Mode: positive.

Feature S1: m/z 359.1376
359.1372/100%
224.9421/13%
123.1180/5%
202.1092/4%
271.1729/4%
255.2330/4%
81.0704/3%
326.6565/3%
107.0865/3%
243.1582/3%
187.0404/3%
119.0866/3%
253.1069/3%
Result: Composition C20H20N2NaO3+; not identified further. This ion alone may not settle the call. It comes off at 3.9 min.

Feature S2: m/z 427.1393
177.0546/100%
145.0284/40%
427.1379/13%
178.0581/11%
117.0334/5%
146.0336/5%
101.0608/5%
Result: Best ion formula, uncertain: C23H23O8+. (p = 0.84). It comes off at 3.9 min.
Ranked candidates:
Diferuloyl glycerol, COc1cc(C=CC(=O)OCC(O)COC(=O)C=Cc2ccc(O)c(OC)c2)ccc1O as [M+H-H2O]+ (0.24)
COc1cc(C=CC(=O)C(CC(=O)O)=C(O)C=Cc2ccc(O)c(OC)c2)ccc1O as [M+H]+ (0.05)
1,2-diferuloyl-glycerol, COc1cc(C=CC(=O)OCC(CO)OC(=O)C=Cc2ccc(O)c(OC)c2)ccc1O as [M+H-H2O]+ (0.04)
something else (0.67)
Annotated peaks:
427.1379 C23H23O8+ (precursor)
177.0546 C10H9O3+
145.0284 C9H5O2+
117.0334 C8H5O+

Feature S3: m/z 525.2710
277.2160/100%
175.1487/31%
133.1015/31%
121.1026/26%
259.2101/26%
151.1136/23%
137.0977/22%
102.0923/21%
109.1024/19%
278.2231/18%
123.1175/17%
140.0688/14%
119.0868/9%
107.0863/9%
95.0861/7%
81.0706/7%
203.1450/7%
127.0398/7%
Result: Ion C27H41O10+, likely [M+H]+ of C27H40O10; structure open. (p = 0.77). It comes off at 3.9 min.
Annotated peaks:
278.2231 C18H30O2+•
277.2160 C18H29O2+
175.1487 C13H19+
133.1015 C10H13+
127.0398 C6H7O3+
123.1175 C9H15+
107.0863 C8H11+
95.0861 C7H11+
81.0706 C6H9+

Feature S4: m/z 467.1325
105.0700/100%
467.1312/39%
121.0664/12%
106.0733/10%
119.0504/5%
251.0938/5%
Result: Tentatively Diferuloyl glycerol, COc1cc(C=CC(=O)OCC(O)COC(=O)C=Cc2ccc(O)c(OC)c2)ccc1O or a related isomer (C23H24O9, [M+Na]+). This ion alone may not settle the call. (p = 0.67). It comes off at 3.9 min.
Annotated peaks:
467.1312 C23H24NaO9+ (precursor)
105.0700 C8H9+

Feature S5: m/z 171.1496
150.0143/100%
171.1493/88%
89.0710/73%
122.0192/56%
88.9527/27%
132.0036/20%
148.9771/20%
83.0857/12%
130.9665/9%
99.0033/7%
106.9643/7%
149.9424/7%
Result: Best ion formula, uncertain: C9H19N2O+. The call may need more than this one scan. Much of the strong signal is not assigned to this ion. It comes off at 4.0 min.

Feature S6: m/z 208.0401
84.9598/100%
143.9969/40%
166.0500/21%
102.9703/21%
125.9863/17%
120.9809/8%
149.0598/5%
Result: Probably not a sample metabolite as such: calcium adduct ion, CaC7H10N3O2+. This scan alone may not settle the call. (p = 0.76). It comes off at 4.0 min.

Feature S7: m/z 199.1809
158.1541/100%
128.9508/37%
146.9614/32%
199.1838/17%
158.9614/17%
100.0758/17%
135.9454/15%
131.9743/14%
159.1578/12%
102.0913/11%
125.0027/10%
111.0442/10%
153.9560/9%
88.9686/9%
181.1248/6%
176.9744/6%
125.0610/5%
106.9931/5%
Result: Composition C11H23N2O+; not identified further. This ion alone may not settle the call. Much of the strong signal is not assigned to this ion. It comes off at 4.0 min.

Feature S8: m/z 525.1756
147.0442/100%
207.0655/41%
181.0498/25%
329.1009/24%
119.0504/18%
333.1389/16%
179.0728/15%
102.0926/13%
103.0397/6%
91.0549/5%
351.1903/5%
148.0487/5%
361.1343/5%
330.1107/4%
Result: By mass alone: 103.0397 C4H7O3+, 91.0549 C7H7+. No formula scored well. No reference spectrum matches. It comes off at 4.0 min.

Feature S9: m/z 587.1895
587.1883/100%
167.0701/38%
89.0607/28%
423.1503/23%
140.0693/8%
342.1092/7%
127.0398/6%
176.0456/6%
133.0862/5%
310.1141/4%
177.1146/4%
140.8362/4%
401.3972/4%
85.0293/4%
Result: Ion C31H32NaO10+, likely [M+Na]+ of C31H32O10; structure open. This ion alone may not settle the call. (p = 0.72). It comes off at 4.0 min.
Annotated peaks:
587.1883 C31H32NaO10+ (precursor)
167.0701 C9H11O3+
133.0862 C6H13O3+
127.0398 C6H7O3+
89.0607 C4H9O2+
85.0293 C4H5O2+

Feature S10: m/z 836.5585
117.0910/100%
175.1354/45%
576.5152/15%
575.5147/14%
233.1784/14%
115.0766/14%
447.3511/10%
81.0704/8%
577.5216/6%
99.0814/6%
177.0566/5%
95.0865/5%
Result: Best ion formula, uncertain: C39H82NO17+. (p = 0.51). It comes off at 4.0 min.
Annotated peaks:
577.5216 C37H69O4+
447.3511 C31H45NO+•
233.1784 C15H23NO+•
175.1354 C12H17N+•
117.0910 C6H13O2+
99.0814 C6H11O+
95.0865 C7H11+
81.0704 C6H9+

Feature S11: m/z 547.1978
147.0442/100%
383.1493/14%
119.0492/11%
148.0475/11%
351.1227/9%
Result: Ion C31H31O9+, likely [M+H]+ of C31H30O9; structure open. (p = 0.74). It comes off at 4.0 min.
Annotated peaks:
383.1493 C22H23O6+
351.1227 C21H19O5+
147.0442 C9H7O2+
119.0492 C8H7O+

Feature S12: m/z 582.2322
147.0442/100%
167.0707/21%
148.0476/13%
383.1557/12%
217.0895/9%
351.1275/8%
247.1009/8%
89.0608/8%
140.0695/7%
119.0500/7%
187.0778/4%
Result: Ion C31H36NO10+, likely [M+NH4]+ of C31H32O10; structure open. (p = 0.76). It comes off at 4.0 min.
Annotated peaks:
383.1557 C18H25NO8+•
351.1275 C14H23O10+
167.0707 C9H11O3+
147.0442 C9H7O2+
119.0500 C8H7O+

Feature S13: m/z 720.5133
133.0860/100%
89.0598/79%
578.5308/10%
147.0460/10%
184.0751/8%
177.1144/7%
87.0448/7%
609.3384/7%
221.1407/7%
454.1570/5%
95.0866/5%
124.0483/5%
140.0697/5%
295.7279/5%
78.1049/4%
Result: By mass alone: 133.0860 C6H13O3+, 89.0598 C4H9O2+, 87.0448 C4H7O2+. Commonly read as 133.0860 (polyethylene glycol unit), 89.0598 (polyethylene glycol unit), though other structures fit. No formula scored well. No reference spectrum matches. It comes off at 4.0 min.

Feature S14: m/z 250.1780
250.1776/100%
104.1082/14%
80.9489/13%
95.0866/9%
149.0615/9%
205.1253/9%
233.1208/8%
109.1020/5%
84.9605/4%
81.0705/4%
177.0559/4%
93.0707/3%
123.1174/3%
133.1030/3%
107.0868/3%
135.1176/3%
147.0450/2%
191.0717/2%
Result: Composition C13H25NNaO2+; not identified further. This ion alone may not settle the call. It comes off at 4.0 min.

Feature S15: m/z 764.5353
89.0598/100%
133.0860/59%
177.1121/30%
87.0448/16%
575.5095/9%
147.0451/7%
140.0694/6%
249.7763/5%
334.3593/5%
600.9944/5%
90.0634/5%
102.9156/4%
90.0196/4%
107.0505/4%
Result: Best ion formula, uncertain: C36H78NO15+. Class: Organooxygen compounds. (p = 0.65). It comes off at 4.0 min.
Ranked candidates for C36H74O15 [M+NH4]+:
CCCCCCCCOCCOCCOCCOCCOCCOCCOCCOCCOCCOCCOCCOCCOCCOCCO (0.43)
something else (0.57)
Annotated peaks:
177.1121 C8H17O4+
147.0451 C9H7O2+
133.0860 C6H13O3+
89.0598 C4H9O2+
87.0448 C4H7O2+

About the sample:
Source: Zea mays
MS platform: Q-Exactive
Study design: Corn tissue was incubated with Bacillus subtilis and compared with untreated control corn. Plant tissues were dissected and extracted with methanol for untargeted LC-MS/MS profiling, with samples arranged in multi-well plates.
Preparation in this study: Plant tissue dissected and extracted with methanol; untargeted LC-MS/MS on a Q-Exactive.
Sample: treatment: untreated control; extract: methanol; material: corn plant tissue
Dataset: Corn-Bacillus Interaction V
Tags: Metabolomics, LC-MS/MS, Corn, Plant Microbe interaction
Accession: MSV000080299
